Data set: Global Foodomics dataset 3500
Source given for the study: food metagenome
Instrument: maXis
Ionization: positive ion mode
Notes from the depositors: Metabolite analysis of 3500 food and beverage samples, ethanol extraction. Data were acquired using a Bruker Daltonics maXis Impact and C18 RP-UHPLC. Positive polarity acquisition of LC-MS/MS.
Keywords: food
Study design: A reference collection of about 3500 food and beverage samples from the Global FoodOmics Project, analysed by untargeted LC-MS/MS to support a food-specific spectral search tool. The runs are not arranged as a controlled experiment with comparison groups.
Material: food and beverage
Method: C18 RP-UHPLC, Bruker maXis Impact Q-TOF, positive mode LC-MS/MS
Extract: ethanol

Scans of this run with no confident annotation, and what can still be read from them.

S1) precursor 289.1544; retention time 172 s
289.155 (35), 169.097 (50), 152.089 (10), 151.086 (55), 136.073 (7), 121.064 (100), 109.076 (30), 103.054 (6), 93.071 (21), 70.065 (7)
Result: Ranked ion formulas (unconfirmed): C16H21N2O3+ (score 0.88, explains 80%). Top candidate: [M+H]+ of C16H20N2O3. Assuming C16H21N2O3+: peaks explained: 169.097 C8H13N2O2+, 151.086 C8H11N2O+, 121.064 C8H9O+, 109.076 C6H9N2+, 103.054 C8H7+, 93.071 C7H9+, 70.065 C4H8N+. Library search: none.

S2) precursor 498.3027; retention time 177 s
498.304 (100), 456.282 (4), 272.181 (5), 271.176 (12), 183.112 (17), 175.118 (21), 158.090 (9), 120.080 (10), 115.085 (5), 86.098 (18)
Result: By mass alone: 115.085 C5H11N2O+. Formula: undetermined. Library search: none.

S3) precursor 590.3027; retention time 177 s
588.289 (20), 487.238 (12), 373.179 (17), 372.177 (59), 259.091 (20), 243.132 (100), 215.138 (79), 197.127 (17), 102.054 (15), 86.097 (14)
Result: By mass alone: 102.054 C4H8NO2+, 86.097 C5H12N+. Formula: undetermined. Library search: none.
